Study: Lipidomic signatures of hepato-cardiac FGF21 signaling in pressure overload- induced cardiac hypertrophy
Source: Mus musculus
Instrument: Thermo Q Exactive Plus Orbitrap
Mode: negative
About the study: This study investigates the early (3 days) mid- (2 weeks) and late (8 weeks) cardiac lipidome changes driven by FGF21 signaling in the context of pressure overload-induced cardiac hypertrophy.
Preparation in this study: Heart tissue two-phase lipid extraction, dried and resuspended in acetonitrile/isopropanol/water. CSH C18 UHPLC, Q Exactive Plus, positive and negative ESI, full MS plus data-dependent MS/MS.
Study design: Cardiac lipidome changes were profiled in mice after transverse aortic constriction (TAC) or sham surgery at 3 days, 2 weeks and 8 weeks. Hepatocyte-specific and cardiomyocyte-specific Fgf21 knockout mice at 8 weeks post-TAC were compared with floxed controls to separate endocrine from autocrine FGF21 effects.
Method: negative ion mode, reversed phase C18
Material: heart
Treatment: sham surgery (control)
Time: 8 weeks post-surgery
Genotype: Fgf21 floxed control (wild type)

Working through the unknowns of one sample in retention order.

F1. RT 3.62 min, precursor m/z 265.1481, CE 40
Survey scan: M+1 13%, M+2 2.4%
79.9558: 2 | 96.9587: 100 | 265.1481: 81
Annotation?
Likely formula C12H26O4S ([M-H]-, ion C12H25O4S-).

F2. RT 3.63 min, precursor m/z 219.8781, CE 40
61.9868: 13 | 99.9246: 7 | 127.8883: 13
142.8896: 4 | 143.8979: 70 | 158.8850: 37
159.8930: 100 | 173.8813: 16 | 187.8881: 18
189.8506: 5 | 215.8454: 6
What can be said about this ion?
Reads as inorganic or metal-containing ion. (p = 0.80)

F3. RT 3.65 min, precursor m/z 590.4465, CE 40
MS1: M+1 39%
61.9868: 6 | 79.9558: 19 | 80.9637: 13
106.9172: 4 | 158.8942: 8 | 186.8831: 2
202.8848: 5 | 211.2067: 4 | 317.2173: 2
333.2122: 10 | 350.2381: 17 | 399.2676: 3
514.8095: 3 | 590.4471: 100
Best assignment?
Ion formula probably C32H64NO6S-.

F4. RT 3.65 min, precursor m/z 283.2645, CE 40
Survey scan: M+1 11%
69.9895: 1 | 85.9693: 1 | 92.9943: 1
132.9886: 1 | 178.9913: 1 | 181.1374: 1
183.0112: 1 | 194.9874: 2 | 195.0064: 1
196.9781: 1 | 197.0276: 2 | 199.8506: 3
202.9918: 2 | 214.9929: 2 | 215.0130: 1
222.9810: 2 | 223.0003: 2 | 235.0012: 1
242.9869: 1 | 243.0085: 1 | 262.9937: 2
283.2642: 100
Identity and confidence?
Ion formula probably C18H35O2-.

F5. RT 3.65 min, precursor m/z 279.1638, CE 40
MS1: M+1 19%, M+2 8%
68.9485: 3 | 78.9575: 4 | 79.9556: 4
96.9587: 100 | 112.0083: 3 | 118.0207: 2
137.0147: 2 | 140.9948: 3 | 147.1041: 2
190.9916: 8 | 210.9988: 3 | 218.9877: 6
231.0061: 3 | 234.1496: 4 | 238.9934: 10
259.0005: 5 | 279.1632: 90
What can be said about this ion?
Likely formula C13H28O4S ([M-H]-, ion C13H27O4S-).

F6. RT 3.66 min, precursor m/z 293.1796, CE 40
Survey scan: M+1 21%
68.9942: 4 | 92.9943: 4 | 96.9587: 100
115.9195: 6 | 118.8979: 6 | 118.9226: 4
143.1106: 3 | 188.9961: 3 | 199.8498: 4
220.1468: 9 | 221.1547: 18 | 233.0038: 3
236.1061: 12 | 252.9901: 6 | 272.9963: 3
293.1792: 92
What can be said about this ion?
Ion formula probably C14H29O4S-. The call may need more than this one scan.

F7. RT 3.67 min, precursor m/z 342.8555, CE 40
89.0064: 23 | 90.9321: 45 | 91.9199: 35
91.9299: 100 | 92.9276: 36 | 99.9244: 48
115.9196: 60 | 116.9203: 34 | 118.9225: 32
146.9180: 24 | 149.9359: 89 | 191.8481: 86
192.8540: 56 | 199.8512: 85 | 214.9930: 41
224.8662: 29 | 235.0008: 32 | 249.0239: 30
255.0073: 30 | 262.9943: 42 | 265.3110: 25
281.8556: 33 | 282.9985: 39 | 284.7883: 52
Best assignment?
Reads as inorganic or metal-containing ion. (p = 0.65)

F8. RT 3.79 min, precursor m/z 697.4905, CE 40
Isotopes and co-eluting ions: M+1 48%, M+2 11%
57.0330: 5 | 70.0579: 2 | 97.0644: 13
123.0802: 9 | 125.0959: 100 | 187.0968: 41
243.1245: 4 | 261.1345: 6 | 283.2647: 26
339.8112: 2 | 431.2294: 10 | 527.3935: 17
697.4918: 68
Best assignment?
Ion formula probably C39H69O10-.

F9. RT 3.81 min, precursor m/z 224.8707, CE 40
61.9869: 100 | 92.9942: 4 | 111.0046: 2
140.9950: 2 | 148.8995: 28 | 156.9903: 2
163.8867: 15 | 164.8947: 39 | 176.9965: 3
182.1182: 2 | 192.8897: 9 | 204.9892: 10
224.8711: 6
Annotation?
Reads as inorganic or metal-containing ion. (p = 0.80) The spectrum may be mixed.

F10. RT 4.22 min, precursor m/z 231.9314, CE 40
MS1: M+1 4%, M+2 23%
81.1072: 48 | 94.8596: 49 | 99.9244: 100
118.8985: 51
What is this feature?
Reads as inorganic or metal-containing ion. (p = 0.65)

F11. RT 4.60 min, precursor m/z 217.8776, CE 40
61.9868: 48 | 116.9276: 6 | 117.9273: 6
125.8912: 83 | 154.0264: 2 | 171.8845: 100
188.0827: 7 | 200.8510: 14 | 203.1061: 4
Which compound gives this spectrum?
Reads as inorganic or metal-containing ion. (p = 0.80)

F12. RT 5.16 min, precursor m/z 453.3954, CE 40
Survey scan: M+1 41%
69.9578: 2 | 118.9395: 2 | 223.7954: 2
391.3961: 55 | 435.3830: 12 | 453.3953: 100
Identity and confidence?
Likely formula C28H54O4 ([M-H]-, ion C28H53O4-).

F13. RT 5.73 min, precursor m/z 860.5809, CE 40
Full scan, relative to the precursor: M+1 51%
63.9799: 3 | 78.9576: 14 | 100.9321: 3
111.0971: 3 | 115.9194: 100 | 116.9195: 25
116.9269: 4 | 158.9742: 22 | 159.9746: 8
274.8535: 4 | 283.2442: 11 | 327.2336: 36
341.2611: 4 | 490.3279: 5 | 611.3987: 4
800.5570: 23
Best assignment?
Ion formula probably C49H83NO9P-. Much of the strong signal is not assigned to this ion.

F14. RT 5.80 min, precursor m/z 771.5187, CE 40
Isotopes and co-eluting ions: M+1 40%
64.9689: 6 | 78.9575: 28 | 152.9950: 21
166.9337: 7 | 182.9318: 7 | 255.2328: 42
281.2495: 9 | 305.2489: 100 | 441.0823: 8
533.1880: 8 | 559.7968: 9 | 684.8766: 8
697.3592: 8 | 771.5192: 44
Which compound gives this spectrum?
[M-H]- of PE O-40:9, C45H74NO7P. The selected precursor is its M+1 isotope peak. (p = 0.91)

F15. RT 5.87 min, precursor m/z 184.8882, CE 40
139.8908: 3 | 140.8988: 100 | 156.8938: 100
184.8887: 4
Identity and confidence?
Reads as inorganic or metal-containing ion. (p = 0.80)

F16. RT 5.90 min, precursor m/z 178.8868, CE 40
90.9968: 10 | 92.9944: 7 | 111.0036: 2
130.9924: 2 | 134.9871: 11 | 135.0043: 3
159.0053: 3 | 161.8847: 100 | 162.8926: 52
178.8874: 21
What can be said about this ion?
Reads as inorganic or metal-containing ion. (p = 0.80) The spectrum may be mixed.
